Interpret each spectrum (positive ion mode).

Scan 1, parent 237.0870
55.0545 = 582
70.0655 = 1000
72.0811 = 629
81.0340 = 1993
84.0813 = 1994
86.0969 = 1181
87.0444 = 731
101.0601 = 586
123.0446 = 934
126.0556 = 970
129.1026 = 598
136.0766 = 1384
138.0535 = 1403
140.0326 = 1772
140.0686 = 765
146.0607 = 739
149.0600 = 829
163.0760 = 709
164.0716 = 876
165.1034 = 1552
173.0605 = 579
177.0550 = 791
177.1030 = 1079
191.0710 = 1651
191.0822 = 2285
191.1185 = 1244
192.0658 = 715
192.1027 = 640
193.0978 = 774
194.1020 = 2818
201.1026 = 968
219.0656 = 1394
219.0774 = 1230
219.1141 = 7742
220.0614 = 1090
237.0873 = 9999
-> Ion formula probably C11H13N2O4+. A better scan would help confirm this. Collision energy 30.

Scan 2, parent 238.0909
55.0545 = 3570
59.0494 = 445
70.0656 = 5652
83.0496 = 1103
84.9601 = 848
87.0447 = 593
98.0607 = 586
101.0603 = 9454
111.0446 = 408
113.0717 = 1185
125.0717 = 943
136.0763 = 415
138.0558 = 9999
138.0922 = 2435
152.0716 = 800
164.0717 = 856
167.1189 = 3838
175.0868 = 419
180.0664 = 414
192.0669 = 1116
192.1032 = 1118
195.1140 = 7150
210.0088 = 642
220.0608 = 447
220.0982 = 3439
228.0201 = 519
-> Ion formula probably C11H13N2O4+. What was isolated is the M+1 isotope of that ion. Collision energy 30.

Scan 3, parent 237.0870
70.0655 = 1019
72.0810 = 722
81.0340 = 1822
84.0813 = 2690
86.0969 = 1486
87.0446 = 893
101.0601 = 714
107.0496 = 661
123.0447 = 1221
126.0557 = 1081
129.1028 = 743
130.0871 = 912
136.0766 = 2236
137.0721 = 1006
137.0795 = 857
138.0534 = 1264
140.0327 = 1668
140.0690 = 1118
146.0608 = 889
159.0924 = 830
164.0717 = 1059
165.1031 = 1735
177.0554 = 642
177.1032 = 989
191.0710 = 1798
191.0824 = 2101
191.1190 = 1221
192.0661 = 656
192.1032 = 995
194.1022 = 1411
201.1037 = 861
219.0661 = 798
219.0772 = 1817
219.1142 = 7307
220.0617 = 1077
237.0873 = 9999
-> Ion formula probably C11H13N2O4+. A better scan would help confirm this. Collision energy 30.
Peak assignments: 70.0655 = C4H8N+; 81.0340 = C5H5O+; 84.0813 = C5H10N+; 87.0446 = C4H7O2+; 101.0601 = C5H9O2+; 107.0496 = C7H7O+; 123.0447 = C7H7O2+; 126.0557 = C6H8NO2+; 136.0766 = C8H10NO+; 137.0721 = C7H9N2O+; 146.0608 = C9H8NO+ loss of C2H5NO3; 159.0924 = C10H11N2+ loss of CH2O4; 164.0717 = C9H10NO2+ loss of C2H3NO2; 165.1031 = C9H13N2O+ loss of C2O3; 177.0554 = C10H9O3+ loss of CH4N2O; 191.0824 = C10H11N2O2+ loss of CH2O2; 192.0661 = C10H10NO3+ loss of CH3NO; 219.0772 = C11H11N2O3+ loss of H2O; 220.0617 = C11H10NO4+ loss of NH3; 237.0873 = precursor

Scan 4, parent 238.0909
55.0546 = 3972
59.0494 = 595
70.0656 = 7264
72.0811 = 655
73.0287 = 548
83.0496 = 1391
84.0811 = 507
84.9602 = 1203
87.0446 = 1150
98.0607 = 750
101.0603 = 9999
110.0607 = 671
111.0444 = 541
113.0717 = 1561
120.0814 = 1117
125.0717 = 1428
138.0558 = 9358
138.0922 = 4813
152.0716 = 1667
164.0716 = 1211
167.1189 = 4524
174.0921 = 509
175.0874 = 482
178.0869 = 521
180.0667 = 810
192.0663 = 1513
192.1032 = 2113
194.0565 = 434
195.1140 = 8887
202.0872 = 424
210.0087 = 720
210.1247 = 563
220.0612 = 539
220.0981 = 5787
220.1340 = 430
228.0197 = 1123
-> Ion formula probably C11H13N2O4+. What was isolated is the M+1 isotope of that ion. Collision energy 30.

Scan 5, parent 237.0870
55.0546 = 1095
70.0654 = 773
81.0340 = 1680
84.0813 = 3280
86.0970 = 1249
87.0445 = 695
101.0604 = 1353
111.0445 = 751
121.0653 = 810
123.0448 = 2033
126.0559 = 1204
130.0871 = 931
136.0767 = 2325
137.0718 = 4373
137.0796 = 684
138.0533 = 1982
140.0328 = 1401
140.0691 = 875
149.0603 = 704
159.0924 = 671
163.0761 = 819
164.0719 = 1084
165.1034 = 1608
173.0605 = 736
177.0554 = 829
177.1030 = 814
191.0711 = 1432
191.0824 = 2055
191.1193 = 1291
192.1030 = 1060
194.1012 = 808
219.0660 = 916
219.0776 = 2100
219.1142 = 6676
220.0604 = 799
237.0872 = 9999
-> Ion C9H14N2NaO4+, likely [M+Na]+ of C9H14N2O4; structure open. Collision energy 30.
Peak assignments: 55.0546 = C4H7+; 70.0654 = C4H8N+; 81.0340 = C5H5O+; 84.0813 = C5H10N+; 86.0970 = C5H12N+; 87.0445 = C4H7O2+; 101.0604 = C5H9O2+; 111.0445 = C6H7O2+; 121.0653 = C8H9O+; 123.0448 = C7H7O2+; 126.0559 = C6H8NO2+; 130.0871 = C6H12NO2+; 136.0767 = C8H10NO+; 137.0718 = C7H9N2O+; 138.0533 = C5H9NNaO2+ loss of C4H5NO2; 140.0328 = C4H7NNaO3+ loss of C5H7NO; 140.0691 = C5H11NNaO2+ loss of C4H3NO2; 149.0603 = C9H9O2+ loss of H5N2NaO2; 164.0719 = C9H10NO2+ loss of H4NNaO2; 237.0872 = precursor

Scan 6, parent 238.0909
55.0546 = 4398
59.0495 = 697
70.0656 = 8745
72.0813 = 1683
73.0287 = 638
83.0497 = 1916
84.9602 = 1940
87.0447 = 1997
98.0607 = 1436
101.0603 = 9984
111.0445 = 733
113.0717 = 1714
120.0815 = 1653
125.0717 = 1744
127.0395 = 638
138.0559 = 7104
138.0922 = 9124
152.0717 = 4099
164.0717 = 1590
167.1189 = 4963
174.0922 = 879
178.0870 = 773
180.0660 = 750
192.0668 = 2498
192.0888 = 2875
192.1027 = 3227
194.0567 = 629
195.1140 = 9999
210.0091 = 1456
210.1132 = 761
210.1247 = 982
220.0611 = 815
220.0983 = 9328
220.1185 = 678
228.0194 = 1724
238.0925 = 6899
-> Ion formula probably C11H13N2O4+. What was isolated is the M+1 isotope of that ion. Collision energy 30.

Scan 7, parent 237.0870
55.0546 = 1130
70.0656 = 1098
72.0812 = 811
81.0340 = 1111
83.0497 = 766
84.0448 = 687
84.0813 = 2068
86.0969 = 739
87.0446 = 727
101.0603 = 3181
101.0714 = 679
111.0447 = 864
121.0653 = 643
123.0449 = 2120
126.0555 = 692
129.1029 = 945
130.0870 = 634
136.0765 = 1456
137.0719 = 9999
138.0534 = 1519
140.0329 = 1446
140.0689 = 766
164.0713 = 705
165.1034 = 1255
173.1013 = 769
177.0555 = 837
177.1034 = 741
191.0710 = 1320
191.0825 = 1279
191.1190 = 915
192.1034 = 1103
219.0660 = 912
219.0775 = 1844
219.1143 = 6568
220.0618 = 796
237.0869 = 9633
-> Ion C9H14N2NaO4+, likely [M+Na]+ of C9H14N2O4; structure open. Collision energy 30.
Peak assignments: 55.0546 = C4H7+; 70.0656 = C4H8N+; 72.0812 = C4H10N+; 81.0340 = C5H5O+; 83.0497 = C5H7O+; 84.0448 = C4H6NO+; 84.0813 = C5H10N+; 86.0969 = C5H12N+; 87.0446 = C4H7O2+; 101.0603 = C5H9O2+; 101.0714 = C4H9N2O+; 111.0447 = C6H7O2+; 121.0653 = C8H9O+; 123.0449 = C7H7O2+; 126.0555 = C6H8NO2+; 129.1029 = C6H13N2O+; 130.0870 = C6H12NO2+; 136.0765 = C8H10NO+; 137.0719 = C7H9N2O+; 138.0534 = C5H9NNaO2+ loss of C4H5NO2; 140.0329 = C4H7NNaO3+ loss of C5H7NO; 140.0689 = C5H11NNaO2+ loss of C4H3NO2; 164.0713 = C9H10NO2+ loss of H4NNaO2; 237.0869 = precursor

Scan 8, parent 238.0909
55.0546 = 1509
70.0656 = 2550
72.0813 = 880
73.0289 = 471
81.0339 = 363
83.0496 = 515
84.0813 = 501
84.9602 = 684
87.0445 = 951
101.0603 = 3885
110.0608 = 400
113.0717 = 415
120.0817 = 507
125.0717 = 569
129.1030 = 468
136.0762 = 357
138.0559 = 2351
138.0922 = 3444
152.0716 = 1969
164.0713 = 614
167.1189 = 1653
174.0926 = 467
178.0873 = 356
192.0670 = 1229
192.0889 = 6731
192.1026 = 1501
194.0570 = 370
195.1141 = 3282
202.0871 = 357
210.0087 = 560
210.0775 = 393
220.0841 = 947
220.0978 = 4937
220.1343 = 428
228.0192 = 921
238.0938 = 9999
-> Ion formula probably C11H13N2O4+. What was isolated is the M+1 isotope of that ion. Collision energy 30.

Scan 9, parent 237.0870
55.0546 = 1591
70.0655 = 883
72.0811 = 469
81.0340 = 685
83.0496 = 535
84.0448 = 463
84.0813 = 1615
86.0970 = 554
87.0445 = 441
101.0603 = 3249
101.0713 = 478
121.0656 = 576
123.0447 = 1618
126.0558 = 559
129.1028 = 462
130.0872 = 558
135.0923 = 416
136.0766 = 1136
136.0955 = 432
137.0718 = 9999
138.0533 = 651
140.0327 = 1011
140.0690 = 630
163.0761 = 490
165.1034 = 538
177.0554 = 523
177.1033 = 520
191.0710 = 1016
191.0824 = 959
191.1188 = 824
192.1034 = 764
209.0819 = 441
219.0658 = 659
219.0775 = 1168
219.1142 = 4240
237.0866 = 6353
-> Ion C9H14N2NaO4+, likely [M+Na]+ of C9H14N2O4; structure open. Collision energy 30.
Peak assignments: 55.0546 = C4H7+; 70.0655 = C4H8N+; 72.0811 = C4H10N+; 81.0340 = C5H5O+; 83.0496 = C5H7O+; 84.0448 = C4H6NO+; 84.0813 = C5H10N+; 86.0970 = C5H12N+; 87.0445 = C4H7O2+; 101.0603 = C5H9O2+; 101.0713 = C4H9N2O+; 121.0656 = C8H9O+; 123.0447 = C7H7O2+; 126.0558 = C6H8NO2+; 129.1028 = C6H13N2O+; 130.0872 = C6H12NO2+; 135.0923 = C8H11N2+; 136.0766 = C8H10NO+; 137.0718 = C7H9N2O+; 138.0533 = C5H9NNaO2+ loss of C4H5NO2; 140.0327 = C4H7NNaO3+ loss of C5H7NO; 140.0690 = C5H11NNaO2+ loss of C4H3NO2; 237.0866 = precursor

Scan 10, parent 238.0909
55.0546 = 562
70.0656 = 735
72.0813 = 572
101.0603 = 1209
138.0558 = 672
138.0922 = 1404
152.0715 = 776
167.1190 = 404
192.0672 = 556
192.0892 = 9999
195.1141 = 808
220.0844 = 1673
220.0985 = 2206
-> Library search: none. Formula: undetermined. Fragments with one fitting formula: 152.0715 C8H10NO2+, 138.0922 C8H12NO+, 138.0558 C7H8NO2+, 101.0603 C5H9O2+, 72.0813 C4H10N+, 70.0656 C4H8N+, 55.0546 C4H7+. Collision energy 30.

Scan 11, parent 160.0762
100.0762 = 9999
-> Ion formula C10H10NO+; adduct and structure open. Collision energy 50.

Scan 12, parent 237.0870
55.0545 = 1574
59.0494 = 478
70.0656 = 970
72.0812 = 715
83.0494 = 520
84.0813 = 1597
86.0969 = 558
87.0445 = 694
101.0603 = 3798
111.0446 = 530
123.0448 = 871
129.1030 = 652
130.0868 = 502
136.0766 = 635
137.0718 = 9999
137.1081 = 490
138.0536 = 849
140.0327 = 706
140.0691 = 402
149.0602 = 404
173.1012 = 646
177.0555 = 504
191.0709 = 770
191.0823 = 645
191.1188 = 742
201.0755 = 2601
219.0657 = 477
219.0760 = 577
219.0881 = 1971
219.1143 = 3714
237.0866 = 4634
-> Ion C9H14N2NaO4+, likely [M+Na]+ of C9H14N2O4; structure open. Collision energy 30.
Peak assignments: 55.0545 = C4H7+; 59.0494 = C3H7O+; 70.0656 = C4H8N+; 72.0812 = C4H10N+; 83.0494 = C5H7O+; 84.0813 = C5H10N+; 86.0969 = C5H12N+; 87.0445 = C4H7O2+; 101.0603 = C5H9O2+; 111.0446 = C6H7O2+; 123.0448 = C7H7O2+; 129.1030 = C6H13N2O+; 130.0868 = C6H12NO2+; 136.0766 = C8H10NO+; 137.0718 = C7H9N2O+; 138.0536 = C5H9NNaO2+ loss of C4H5NO2; 140.0327 = C4H7NNaO3+ loss of C5H7NO; 140.0691 = C5H11NNaO2+ loss of C4H3NO2; 149.0602 = C9H9O2+ loss of H5N2NaO2; 219.0760 = C9H12N2NaO3+ loss of H2O; 237.0866 = precursor

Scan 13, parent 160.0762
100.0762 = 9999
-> Ion formula C10H10NO+; adduct and structure open. Collision energy 50.

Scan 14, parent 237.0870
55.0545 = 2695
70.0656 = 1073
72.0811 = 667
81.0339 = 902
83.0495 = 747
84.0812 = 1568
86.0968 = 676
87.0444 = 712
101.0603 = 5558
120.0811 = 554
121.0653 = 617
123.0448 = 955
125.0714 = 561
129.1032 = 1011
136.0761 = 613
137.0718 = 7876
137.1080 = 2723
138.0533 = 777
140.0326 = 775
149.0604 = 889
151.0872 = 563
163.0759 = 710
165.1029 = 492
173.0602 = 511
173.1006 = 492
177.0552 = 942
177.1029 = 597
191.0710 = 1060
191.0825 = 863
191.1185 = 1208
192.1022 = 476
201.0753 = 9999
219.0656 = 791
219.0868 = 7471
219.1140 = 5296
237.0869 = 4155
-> Ion C9H14N2NaO4+, likely [M+Na]+ of C9H14N2O4; structure open. Collision energy 30.

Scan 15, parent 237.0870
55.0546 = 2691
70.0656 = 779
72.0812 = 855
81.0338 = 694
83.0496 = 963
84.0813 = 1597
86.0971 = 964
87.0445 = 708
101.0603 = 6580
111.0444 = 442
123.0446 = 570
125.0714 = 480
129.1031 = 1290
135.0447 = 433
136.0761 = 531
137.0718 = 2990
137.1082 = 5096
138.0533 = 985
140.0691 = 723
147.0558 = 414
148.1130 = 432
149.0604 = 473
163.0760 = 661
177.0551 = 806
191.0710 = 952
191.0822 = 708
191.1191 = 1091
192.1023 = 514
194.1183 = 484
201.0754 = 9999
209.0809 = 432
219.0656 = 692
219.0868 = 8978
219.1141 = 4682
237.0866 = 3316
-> Ion formula probably C11H13N2O4+. A better scan would help confirm this. Collision energy 30.

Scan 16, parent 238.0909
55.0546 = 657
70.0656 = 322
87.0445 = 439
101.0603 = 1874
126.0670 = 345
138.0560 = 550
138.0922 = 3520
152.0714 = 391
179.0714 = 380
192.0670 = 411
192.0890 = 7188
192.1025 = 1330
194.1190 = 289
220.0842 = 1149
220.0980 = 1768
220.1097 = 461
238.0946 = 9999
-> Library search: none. Formula: undetermined. Fragments with one fitting formula: 152.0714 C8H10NO2+, 138.0922 C8H12NO+, 138.0560 C7H8NO2+, 101.0603 C5H9O2+, 87.0445 C4H7O2+, 55.0546 C4H7+. Collision energy 30.

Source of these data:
Acquired on: Thermo Orbitrap Exploris 480
Preparation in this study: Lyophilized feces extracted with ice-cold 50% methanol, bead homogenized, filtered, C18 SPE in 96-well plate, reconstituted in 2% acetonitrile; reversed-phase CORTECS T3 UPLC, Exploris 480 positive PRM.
Material: feces
Extract: 50% methanol, C18 solid phase extraction
Clinical group: healthy control
This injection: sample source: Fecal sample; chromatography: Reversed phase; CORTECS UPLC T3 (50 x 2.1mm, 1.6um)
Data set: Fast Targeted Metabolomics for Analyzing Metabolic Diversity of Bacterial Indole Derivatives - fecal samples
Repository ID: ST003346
